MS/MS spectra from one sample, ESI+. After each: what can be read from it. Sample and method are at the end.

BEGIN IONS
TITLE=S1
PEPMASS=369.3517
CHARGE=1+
69.0698 3 C5H9+
71.0856 4 C5H11+
81.0700 12 C6H9+
95.0856 6 C7H11+
97.1011 3 C7H13+
107.9354 3
109.1013 15 C8H13+
111.1169 4 C8H15+
128.1438 22
135.1168 21 C10H15+
147.1172 20 C11H15+
149.1331 7 C11H17+
161.1327 25 C12H17+
163.1480 4 C12H19+
175.1485 15 C13H19+
189.1645 6 C14H21+
196.1694 11
203.1806 4 C15H23+
213.1972 21
215.1806 4 C16H23+
227.2114 4
229.1953 4 C17H25+
243.2102 7 C18H27+
257.2265 4 C19H29+
259.2419 7 C19H31+
287.2731 5 C21H35+
301.9686 4
369.3511 100 precursor
END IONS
Tentatively Cholesterol, CC(C)CCCC(C)C1CCC2C3CC=C4CC(O)CCC4(C)C3CCC12C or a related isomer (C27H46O, [M+H-H2O]+). Class: Steroids and steroid derivatives.
Possible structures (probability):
  Cholesterol, CC(C)CCCC(C)C1CCC2C3CC=C4CC(O)CCC4(C)C3CCC12C as [M+H-H2O]+ 25%
  5-beta-cholestan-3-beta,6-beta-diol, CC(C)CCCC(C)C1CCC2C3CC(O)C4CC(O)CCC4(C)C3CCC12C as [M+H-2H2O]+ 7%
  5alpha-Hydroxycholesterol, CC(C)CCCC(C)C1CCC2C3CCC4(O)CC(O)CCC4(C)C3CCC12C as [M+H-2H2O]+ 5%
  CCCCCCC(C)C1CCC2C3CC=C4CC(O)CCC4(C)C3CCC12C as [M+H-H2O]+ 4%
  5beta-cholestane-3alpha,7alpha-diol, CC(C)CCCC(C)C1CCC2C3C(O)CC4CC(O)CCC4(C)C3CCC12C as [M+H-2H2O]+ 4%
  other 55%

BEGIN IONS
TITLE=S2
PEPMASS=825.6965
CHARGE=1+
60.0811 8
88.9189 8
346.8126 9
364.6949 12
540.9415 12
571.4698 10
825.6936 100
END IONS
The ion is C51H94NaO6+. A better scan would help confirm this.

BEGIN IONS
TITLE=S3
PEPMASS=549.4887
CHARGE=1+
57.0599 9
57.0704 12 C4H9+
67.0546 11 C5H7+
71.0853 11 C5H11+
83.0857 13 C6H11+
92.1233 13
95.0857 14 C7H11+
157.1942 12
222.7581 13
540.6321 13
549.4877 100 precursor
END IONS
Tentative composition C35H65O4+.

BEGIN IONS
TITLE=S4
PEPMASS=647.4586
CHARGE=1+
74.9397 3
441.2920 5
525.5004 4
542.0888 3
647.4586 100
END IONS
[M+H]+ of C42H63O3P; best candidate, uncertain: Irgafos 168, CC(C)(C)c1ccc(OP(Oc2ccc(C(C)(C)C)cc2C(C)(C)C)Oc2ccc(C(C)(C)C)cc2C(C)(C)C)c(C(C)(C)C)c1.

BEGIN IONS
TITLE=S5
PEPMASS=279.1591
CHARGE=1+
57.0703 4
149.0235 100 C8H5O3+
205.0866 2
END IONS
Tentatively Dibutyl phthalate, CCCCOC(=O)c1ccccc1C(=O)OCCCC or a related isomer (C16H22O4, [M+H]+).
Possible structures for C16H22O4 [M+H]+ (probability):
  Dibutyl phthalate, CCCCOC(=O)c1ccccc1C(=O)OCCCC 41%
  Octyl hydrogen phthalate, CCCCCCCCOC(=O)c1ccccc1C(=O)O 9%
  Butyl isobutyl phthalate, CCCCOC(=O)c1ccccc1C(=O)OCC(C)C 7%
  Diisobutyl phthalate, CC(C)COC(=O)c1ccccc1C(=O)OCC(C)C 6%
  other 37%

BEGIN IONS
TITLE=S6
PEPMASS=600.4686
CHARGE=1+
89.0598 100 C4H9O2+
133.0860 100 C6H13O3+
177.1118 42 C8H17O4+
386.8351 15
404.8479 63
415.2537 48 C18H39O10+
END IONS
[M+NH4]+ of C30H62O10; probably Polidocanol, CCCCCCCCCCCCOCCOCCOCCOCCOCCOCCOCCOCCOCCO or a near isomer. Class: Organooxygen compounds.
Possible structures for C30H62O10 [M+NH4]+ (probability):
  Polidocanol, CCCCCCCCCCCCOCCOCCOCCOCCOCCOCCOCCOCCOCCO 88%
  other 12%

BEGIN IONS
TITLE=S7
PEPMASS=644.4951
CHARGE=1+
89.0598 85 C4H9O2+
133.0862 100 C6H13O3+
162.1722 9
173.8750 8
177.1125 55 C8H17O4+
206.0885 9
311.9103 9
352.9698 9
437.9994 10
438.0933 9
459.2766 19
477.3996 13
END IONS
Tentative composition C32H70NO11+. This spectrum alone may not be enough to confirm it.
Possible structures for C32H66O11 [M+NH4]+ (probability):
  CCCCCCCCCCCCOCCOCCOCCOCCOCCOCCOCCOCCOCCOCCO 36%
  other 64%

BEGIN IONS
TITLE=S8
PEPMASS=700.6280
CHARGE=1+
55.0183 10 C3H3O+
57.8892 4
69.0023 4
85.0148 4
89.0057 8 C3H5OS+
115.0212 6 C5H7OS+
143.0162 100 C6H7O2S+
159.0819 4
161.0271 9 C6H9O3S+
189.0182 4
220.9695 5
506.9615 5
666.4620 6
670.8138 5
END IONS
Tentative composition C42H86NO4S+.
Possible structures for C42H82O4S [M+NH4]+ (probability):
  CC(C)CCCCCCCCCCCCCCCOC(=O)CCSCCC(=O)OCCCCCCCCCCCCCCCC(C)C 19%
  octadecyl 3-(3-octadecoxy-3-oxopropyl)sulfanylpropanoate, CCCCCCCCCCCCCCCCCCOC(=O)CCSCCC(=O)OCCCCCCCCCCCCCCCCCC 11%
  CCCCCCCCC(CCCCCCCC)COC(=O)CCSCCC(=O)OCC(CCCCCCCC)CCCCCCCC 7%
  other 63%

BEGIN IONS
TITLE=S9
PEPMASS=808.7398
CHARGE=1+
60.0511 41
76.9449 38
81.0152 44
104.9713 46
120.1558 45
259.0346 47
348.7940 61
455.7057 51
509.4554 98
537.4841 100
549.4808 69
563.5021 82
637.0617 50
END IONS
The ion is C50H98NO6+. Some main peaks are unassigned, so the spectrum may be mixed.

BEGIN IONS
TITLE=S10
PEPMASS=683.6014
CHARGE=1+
55.0182 12 C3H3O+
89.0058 13 C3H5OS+
140.9611 7
143.0164 100 C6H7O2S+
161.0264 8 C6H9O3S+
196.8489 6
301.2078 6
375.3239 7
END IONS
Tentative composition C42H83O4S+.
Possible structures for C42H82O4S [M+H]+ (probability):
  octadecyl 3-(3-octadecoxy-3-oxopropyl)sulfanylpropanoate, CCCCCCCCCCCCCCCCCCOC(=O)CCSCCC(=O)OCCCCCCCCCCCCCCCCCC 29%
  CC(C)CCCCCCCCCCCCCCCOC(=O)CCSCCC(=O)OCCCCCCCCCCCCCCCC(C)C 11%
  CCCCCCCCC(CCCCCCCC)COC(=O)CCSCCC(=O)OCC(CCCCCCCC)CCCCCCCC 4%
  other 56%

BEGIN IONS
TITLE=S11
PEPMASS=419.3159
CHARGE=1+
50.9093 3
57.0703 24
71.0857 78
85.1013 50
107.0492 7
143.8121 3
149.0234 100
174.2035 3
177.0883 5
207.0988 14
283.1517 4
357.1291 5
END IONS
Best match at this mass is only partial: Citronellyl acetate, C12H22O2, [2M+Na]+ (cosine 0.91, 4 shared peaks). Candidate ion formulas, none certain: C26H43O4+ (68% of fragment height). Top candidate: [M+H]+ of C26H42O4. If C26H43O4+: fragments: 149.0234 C8H5O3+, 107.0492 C7H7O+, 85.1013 C6H13+, 71.0857 C5H11+, 57.0703 C4H9+.

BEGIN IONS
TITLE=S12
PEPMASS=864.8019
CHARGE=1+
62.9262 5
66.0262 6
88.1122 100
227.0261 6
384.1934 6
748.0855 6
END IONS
Tentative composition C54H106NO6+.

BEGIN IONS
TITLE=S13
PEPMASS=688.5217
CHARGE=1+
59.0495 14 C3H7O+
85.0513 13
89.0598 100 C4H9O2+
94.9968 13 CH3O5+
107.9877 12
133.0858 94 C6H13O3+
176.1886 15
177.1121 55 C8H17O4+
197.7839 14
244.0819 12 C10H14NO6+
298.8211 13
620.8786 15
END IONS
Tentatively CCCCCCCCCCCCOCCOCCOCCOCCOCCOCCOCCOCCOCCOCCOCCO or a related isomer (C34H70O12, [M+NH4]+). Class: Organooxygen compounds.
Possible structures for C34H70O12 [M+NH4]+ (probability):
  CCCCCCCCCCCCOCCOCCOCCOCCOCCOCCOCCOCCOCCOCCOCCO 65%
  other 35%

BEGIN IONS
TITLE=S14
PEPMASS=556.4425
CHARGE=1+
89.0598 68 C4H9O2+
122.9375 6
133.0860 100 C6H13O3+
177.1122 33 C8H17O4+
186.9836 6
204.1423 6
371.2275 44 C16H35O9+
END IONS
[M+NH4]+ of C28H58O9; probably Octaethylene glycol monododecyl ether, CCCCCCCCCCCCOCCOCCOCCOCCOCCOCCOCCOCCO or a near isomer. Class: Organooxygen compounds.
Possible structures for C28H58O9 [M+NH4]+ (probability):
  Octaethylene glycol monododecyl ether, CCCCCCCCCCCCOCCOCCOCCOCCOCCOCCOCCOCCO 75%
  other 25%

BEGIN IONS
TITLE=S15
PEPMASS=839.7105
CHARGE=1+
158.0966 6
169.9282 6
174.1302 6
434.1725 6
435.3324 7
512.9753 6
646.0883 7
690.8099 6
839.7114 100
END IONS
The ion is C52H96NaO6+. Another ion of the same compound would help confirm this.

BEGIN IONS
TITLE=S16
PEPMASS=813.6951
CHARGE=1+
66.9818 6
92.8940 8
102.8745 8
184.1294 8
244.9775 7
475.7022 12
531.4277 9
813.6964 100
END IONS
The ion is C50H94NaO6+. Another ion of the same compound would help confirm this.

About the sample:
Source: Homo sapiens
MS platform: Thermo Q Exactive Orbitrap
Study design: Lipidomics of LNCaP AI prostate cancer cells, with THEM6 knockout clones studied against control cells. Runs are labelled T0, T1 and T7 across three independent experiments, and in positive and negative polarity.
Extract: butanol-methanol (1:1)
Strain: LNCaP AI
Material: LNCaP AI cells
Method: positive polarity, reversed-phase C18
Run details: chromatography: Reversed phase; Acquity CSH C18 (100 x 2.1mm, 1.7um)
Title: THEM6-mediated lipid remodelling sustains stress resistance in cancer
